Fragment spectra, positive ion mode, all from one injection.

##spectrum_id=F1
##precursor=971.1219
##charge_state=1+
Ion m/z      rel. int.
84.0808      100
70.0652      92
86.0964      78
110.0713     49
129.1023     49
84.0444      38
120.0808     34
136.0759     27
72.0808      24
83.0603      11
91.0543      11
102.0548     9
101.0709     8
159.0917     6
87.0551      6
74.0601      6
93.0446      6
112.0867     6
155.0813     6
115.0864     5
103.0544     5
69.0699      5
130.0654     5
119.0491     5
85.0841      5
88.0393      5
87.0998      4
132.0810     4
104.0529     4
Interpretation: By mass alone: 159.0917 C10H11N2+, 155.0813 C7H11N2O2+, 136.0759 C8H10NO+, 129.1023 C6H13N2O+, 120.0808 C8H10N+, 115.0864 C5H11N2O+, 112.0867 C5H10N3+, 110.0713 C5H8N3+, 103.0544 C8H7+, 102.0548 C4H8NO2+, 101.0709 C4H9N2O+, 93.0446 C5H5N2+, 91.0543 C7H7+, 87.0551 C3H7N2O+, 86.0964 C5H12N+, 84.0808 C5H10N+, 84.0444 C4H6NO+, 83.0603 C4H7N2+, 74.0601 C3H8NO+, 72.0808 C4H10N+, 70.0652 C4H8N+, 69.0699 C5H9+. Possible markers: 136.0759 (tyrosine immonium), 120.0808 (phenylalanine immonium), 110.0713 (histidine immonium). No confident formula. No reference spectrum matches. RT = 6.0 min

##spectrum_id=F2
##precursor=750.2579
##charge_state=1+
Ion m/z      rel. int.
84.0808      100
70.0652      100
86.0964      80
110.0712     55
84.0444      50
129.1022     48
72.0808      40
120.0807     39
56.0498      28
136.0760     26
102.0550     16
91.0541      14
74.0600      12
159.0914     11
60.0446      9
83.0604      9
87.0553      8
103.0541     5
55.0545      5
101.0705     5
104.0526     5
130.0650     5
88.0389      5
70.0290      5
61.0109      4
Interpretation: By mass alone: 159.0914 C10H11N2+, 136.0760 C8H10NO+, 129.1022 C6H13N2O+, 120.0807 C8H10N+, 110.0712 C5H8N3+, 103.0541 C8H7+, 102.0550 C4H8NO2+, 91.0541 C7H7+, 87.0553 C3H7N2O+, 86.0964 C5H12N+, 84.0808 C5H10N+, 84.0444 C4H6NO+, 83.0604 C4H7N2+, 74.0600 C3H8NO+, 72.0808 C4H10N+, 70.0652 C4H8N+, 60.0446 C2H6NO+, 56.0498 C3H6N+, 55.0545 C4H7+. Possible markers: 136.0760 (tyrosine immonium), 120.0807 (phenylalanine immonium), 110.0712 (histidine immonium). No confident formula. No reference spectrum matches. RT = 6.1 min

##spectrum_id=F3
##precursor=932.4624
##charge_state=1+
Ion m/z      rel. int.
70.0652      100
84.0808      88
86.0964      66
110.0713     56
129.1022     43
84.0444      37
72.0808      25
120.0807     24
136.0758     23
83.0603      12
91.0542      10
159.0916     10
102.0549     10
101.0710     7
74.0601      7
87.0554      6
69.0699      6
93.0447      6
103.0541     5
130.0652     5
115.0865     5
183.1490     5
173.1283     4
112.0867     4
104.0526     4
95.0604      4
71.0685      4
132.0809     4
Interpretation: By mass alone: 159.0916 C10H11N2+, 136.0758 C8H10NO+, 130.0652 C9H8N+, 129.1022 C6H13N2O+, 120.0807 C8H10N+, 110.0713 C5H8N3+, 103.0541 C8H7+, 102.0549 C4H8NO2+, 101.0710 C4H9N2O+, 93.0447 C5H5N2+, 91.0542 C7H7+, 87.0554 C3H7N2O+, 86.0964 C5H12N+, 84.0808 C5H10N+, 84.0444 C4H6NO+, 83.0603 C4H7N2+, 74.0601 C3H8NO+, 72.0808 C4H10N+, 70.0652 C4H8N+, 69.0699 C5H9+. Possible markers: 136.0758 (tyrosine immonium), 120.0807 (phenylalanine immonium), 110.0713 (histidine immonium). No confident formula. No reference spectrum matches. RT = 6.1 min

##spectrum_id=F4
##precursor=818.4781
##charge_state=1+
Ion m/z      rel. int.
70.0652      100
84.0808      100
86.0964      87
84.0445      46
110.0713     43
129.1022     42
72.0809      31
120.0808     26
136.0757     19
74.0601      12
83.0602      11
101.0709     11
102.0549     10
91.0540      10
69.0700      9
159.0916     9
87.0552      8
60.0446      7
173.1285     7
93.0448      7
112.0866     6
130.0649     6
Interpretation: By mass alone: 173.1285 C8H17N2O2+, 159.0916 C10H11N2+, 136.0757 C8H10NO+, 130.0649 C9H8N+, 129.1022 C6H13N2O+, 120.0808 C8H10N+, 112.0866 C5H10N3+, 110.0713 C5H8N3+, 102.0549 C4H8NO2+, 101.0709 C4H9N2O+, 93.0448 C5H5N2+, 91.0540 C7H7+, 87.0552 C3H7N2O+, 86.0964 C5H12N+, 84.0808 C5H10N+, 84.0445 C4H6NO+, 83.0602 C4H7N2+, 74.0601 C3H8NO+, 72.0809 C4H10N+, 70.0652 C4H8N+, 69.0700 C5H9+, 60.0446 C2H6NO+. Possible markers: 136.0757 (tyrosine immonium), 120.0808 (phenylalanine immonium), 110.0713 (histidine immonium). No confident formula. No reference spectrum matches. RT = 6.2 min

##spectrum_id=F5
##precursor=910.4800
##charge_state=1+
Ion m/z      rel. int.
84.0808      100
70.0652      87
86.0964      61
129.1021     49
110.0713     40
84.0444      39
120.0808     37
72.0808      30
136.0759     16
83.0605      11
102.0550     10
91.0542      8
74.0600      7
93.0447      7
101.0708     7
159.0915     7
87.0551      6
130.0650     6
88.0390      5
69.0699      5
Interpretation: By mass alone: 159.0915 C10H11N2+, 136.0759 C8H10NO+, 130.0650 C9H8N+, 129.1021 C6H13N2O+, 120.0808 C8H10N+, 110.0713 C5H8N3+, 102.0550 C4H8NO2+, 101.0708 C4H9N2O+, 93.0447 C5H5N2+, 91.0542 C7H7+, 88.0390 C3H6NO2+, 87.0551 C3H7N2O+, 86.0964 C5H12N+, 84.0808 C5H10N+, 84.0444 C4H6NO+, 83.0605 C4H7N2+, 74.0600 C3H8NO+, 72.0808 C4H10N+, 70.0652 C4H8N+, 69.0699 C5H9+. Possible markers: 136.0759 (tyrosine immonium), 120.0808 (phenylalanine immonium), 110.0713 (histidine immonium). No confident formula. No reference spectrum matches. RT = 6.2 min

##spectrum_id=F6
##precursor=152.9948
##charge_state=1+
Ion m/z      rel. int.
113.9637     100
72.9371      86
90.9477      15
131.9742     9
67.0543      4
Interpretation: Ion formula C5H6KO3+; adduct and structure open. This ion alone may not settle the call. Much of the strong signal is not assigned to this ion. RT = 6.9 min

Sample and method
Mass spectrometer: Q Exactive
Run type: blank
Method: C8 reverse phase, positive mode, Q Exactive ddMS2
Title: Mice GIMap Small-Intestine Positive
Repository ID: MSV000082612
